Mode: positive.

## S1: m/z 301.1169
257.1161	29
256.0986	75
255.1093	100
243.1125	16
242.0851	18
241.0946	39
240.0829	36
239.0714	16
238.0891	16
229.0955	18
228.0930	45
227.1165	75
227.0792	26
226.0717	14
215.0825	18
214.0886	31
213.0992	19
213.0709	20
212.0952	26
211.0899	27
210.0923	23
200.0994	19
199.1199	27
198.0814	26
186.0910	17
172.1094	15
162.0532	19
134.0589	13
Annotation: Likely formula C16H16N2O4 ([M+H]+, ion C16H17N2O4+). RT = 206 s

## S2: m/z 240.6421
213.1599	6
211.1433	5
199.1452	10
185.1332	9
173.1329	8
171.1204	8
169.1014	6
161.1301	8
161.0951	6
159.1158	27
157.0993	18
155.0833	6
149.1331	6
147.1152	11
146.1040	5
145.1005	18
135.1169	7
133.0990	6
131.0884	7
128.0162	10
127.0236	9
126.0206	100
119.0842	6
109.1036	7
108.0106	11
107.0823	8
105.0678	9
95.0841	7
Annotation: Not annotated. RT = 242 s

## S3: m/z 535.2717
520.2683	19
519.2319	5
518.2266	13
502.2562	29
501.2178	5
500.2173	16
498.2879	3
484.2472	32
481.2445	4
480.2761	12
464.2691	9
463.2697	29
462.2640	100
414.2622	4
413.2647	19
395.2545	19
377.2376	3
338.2547	9
337.2515	35
319.2391	10
241.1933	4
227.1411	8
213.1645	5	C16H21+
209.1348	4
208.0632	8
199.1493	4
148.0030	37
126.0203	5
Annotation: Ion formula probably C27H44NaO7S+. This ion alone may not settle the call. RT = 251 s

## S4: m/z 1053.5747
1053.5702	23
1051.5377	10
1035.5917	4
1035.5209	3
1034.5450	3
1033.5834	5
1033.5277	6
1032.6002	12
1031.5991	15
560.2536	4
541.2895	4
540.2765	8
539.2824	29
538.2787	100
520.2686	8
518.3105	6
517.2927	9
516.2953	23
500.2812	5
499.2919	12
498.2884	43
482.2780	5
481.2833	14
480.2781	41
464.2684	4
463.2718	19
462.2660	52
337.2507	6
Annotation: Composition C52H90N2NaO14S2+; not identified further. RT = 253 s

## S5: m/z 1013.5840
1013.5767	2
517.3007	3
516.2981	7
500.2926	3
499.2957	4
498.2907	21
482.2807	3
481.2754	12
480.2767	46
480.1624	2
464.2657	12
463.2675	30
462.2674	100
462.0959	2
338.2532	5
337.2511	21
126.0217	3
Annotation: Ion formula probably C52H89N2O13S2+. This ion alone may not settle the call. RT = 258 s

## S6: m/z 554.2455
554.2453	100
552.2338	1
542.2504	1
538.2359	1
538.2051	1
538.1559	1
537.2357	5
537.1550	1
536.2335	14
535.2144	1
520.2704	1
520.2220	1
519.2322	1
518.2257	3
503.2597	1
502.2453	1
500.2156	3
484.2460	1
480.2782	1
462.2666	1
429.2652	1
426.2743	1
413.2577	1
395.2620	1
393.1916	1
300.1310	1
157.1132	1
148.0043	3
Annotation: Losses from the precursor: H2O to 536.2335, 2 H2O to 518.2257, 3 H2O to 500.2156. RT = 261 s

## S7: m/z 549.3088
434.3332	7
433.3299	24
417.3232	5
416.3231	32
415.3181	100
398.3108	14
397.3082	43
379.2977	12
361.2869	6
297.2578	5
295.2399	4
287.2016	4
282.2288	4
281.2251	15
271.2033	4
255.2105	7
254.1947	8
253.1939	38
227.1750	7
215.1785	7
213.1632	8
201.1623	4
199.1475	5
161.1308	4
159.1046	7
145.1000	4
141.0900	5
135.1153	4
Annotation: Composition C27H49O9S+; not identified further. This scan alone may not settle the call. Much of the strong signal is not assigned to this ion. RT = 266 s

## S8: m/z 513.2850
480.2775	9
463.2688	11
462.2661	100
355.2581	12
337.2509	81	C24H33O+
319.2404	42	C24H31+
309.2534	9
295.2387	9
241.1950	13	C18H25+
239.1798	9	C18H23+
229.1593	10	C16H21O+
227.1787	21	C17H23+
227.1420	51	C16H19O+
225.1629	12	C17H21+
215.1435	9	C15H19O+
213.1612	29
209.1335	31	C16H17+
208.0638	44
199.1454	36
187.1447	10
185.1338	17	C14H17+
175.1455	10
171.1142	8
161.1313	12	C12H17+
159.1164	28	C12H15+
157.1003	11	C12H13+
145.1017	11	C11H13+
126.0210	53
Annotation: Likely formula C27H48O9S ([M+H-2H2O]+, ion C27H45O7S+). Likely class: Steroids and steroid derivatives. This scan alone may not settle the call. RT = 269 s.
Ranked candidates for C27H48O9S [M+H-2H2O]+: 5beta-scymnol sulfate, CC(CCC(O)C(CO)COS(=O)(=O)O)C1CCC2C3C(O)CC4CC(O)CCC4(C)C3CC(O)C12C, p=35% | not listed, p=65%

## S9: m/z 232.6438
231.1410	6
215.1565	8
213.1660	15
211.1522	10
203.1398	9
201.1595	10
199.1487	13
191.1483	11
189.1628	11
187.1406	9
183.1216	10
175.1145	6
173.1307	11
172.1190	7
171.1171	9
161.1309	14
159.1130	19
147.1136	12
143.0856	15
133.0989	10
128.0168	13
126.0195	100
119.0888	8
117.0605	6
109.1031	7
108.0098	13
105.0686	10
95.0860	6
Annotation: Not annotated. RT = 283 s

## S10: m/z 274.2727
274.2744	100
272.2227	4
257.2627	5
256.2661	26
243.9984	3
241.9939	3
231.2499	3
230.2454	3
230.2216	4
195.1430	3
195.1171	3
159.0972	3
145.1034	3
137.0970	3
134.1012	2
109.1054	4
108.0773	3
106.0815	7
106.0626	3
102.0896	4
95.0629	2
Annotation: Likely formula C16H35NO2 ([M+H]+, ion C16H36NO2+). RT = 286 s

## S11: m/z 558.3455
522.3229	26	C29H48NO5S+ (loss of 2 H2O)
505.3142	10	C26H49O7S+ (loss of C3H3N)
504.3166	25	C29H46NO4S+ (loss of 3 H2O)
477.3440	16
476.3403	70
475.3372	100	C29H47O5+ (loss of H5NO2S)
464.2788	22
458.3369	8
457.3249	12
398.3185	12
397.3080	48	C27H41O2+
379.2990	27
351.2976	7
297.2260	7	C18H33OS+
255.2098	8	C19H27+
253.1974	7	C16H29S+
250.1089	6
227.1714	8
201.1626	8	C15H21+
199.1456	9
185.1301	10
175.1459	8
173.1332	6	C13H17+
161.1304	10
159.1141	14
157.1005	9	C12H13+
147.1159	9	C11H15+
126.0209	29	C2H8NO3S+
Annotation: Ion formula probably C29H52NO7S+. Likely class: Steroids and steroid derivatives. RT = 287 s.
Ranked candidates for C29H51NO7S [M+H]+: CC(CCCC(C)C1CCC2C3C(O)CC4CC(O)CCC4(C)C3CC(O)C12C)C(=O)NCCS(=O)(=O)O, p=15% | CCC1C(O)C2C(CC(O)C3(C)C(C(C)CCC(=O)N(C)CCS(=O)(=O)O)CCC23)C2(C)CCC(O)CC12, p=4% | CC(CCCC(C)C1CCC2C3C(O)CC4CC(O)CC(O)C4(C)C3CCC12C)C(=O)NCCS(=O)(=O)O, p=3% | not listed, p=78%

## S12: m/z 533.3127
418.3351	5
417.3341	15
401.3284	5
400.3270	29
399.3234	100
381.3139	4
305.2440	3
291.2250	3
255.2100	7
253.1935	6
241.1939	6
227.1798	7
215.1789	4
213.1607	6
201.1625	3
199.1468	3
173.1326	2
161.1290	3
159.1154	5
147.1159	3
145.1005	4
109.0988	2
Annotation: Composition C27H49O8S+; not identified further. Much of the strong signal is not assigned to this ion. RT = 288 s

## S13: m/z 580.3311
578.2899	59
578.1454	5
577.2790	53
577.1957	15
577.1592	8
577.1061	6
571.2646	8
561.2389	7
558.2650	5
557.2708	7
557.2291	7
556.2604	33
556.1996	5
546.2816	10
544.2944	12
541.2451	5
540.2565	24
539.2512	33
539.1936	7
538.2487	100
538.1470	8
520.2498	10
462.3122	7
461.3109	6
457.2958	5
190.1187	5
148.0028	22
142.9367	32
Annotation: Ion formula probably C29H51NNaO7S+. This scan alone may not settle the call. Much of the strong signal is not assigned to this ion. RT = 288 s

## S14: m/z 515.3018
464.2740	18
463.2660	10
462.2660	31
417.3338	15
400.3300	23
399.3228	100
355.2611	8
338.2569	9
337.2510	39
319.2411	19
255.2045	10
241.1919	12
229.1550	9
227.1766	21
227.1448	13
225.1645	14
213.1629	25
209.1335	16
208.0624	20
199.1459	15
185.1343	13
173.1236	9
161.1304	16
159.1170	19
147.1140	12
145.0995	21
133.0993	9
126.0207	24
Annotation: Composition C27H47O7S+; not identified further. Much of the strong signal is not assigned to this ion. RT = 289 s

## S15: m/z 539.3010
520.2466	4
506.3149	3
503.2691	3
502.2546	3
485.2538	4
484.2466	10
477.3468	5
461.3495	12
460.3485	34
460.2668	4
459.3411	100	C27H48NaO4+ (loss of SO3)
459.0924	2
442.3370	9
441.3346	23	C27H46NaO3+ (loss of H2O4S)
441.2785	5
441.2235	4
423.2580	3
413.2689	3
396.2398	3
395.2578	5
383.2795	3
250.1091	3
201.1647	3
184.0733	7
150.0043	3
148.0016	21
147.0674	2
138.0221	3
Annotation: Likely formula C27H48O7S ([M+Na]+, ion C27H48NaO7S+). Likely class: Steroids and steroid derivatives. RT = 327 s

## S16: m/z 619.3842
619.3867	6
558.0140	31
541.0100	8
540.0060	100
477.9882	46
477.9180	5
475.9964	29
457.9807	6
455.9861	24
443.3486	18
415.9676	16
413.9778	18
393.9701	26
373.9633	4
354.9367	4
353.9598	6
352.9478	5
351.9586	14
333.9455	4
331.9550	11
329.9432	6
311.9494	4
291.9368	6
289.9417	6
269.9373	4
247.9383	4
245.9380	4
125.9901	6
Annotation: Composition C35H55O9+; not identified further. This scan alone may not settle the call. Much of the strong signal is not assigned to this ion. RT = 343 s

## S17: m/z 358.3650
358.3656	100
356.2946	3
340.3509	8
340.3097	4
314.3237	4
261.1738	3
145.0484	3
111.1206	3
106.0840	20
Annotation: Composition C22H48NO2+; not identified further. This scan alone may not settle the call. RT = 368 s

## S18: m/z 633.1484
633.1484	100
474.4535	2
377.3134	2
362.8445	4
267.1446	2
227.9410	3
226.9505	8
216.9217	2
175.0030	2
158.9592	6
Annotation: Likely siloxane background ion. This scan alone may not settle the call. RT = 488 s

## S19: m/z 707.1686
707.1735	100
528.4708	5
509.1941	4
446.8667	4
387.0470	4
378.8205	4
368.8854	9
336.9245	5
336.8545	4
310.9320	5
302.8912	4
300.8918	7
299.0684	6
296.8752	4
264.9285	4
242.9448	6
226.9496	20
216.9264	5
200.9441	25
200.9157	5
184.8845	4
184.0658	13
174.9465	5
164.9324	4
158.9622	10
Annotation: Likely siloxane background ion. This scan alone may not settle the call. RT = 515 s

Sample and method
Source given for the study: animalia
Mass spectrometer: maXis
Preparation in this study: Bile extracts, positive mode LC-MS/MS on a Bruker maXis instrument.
Method: positive mode LC-MS/MS, maXis
Material: bile
Dataset: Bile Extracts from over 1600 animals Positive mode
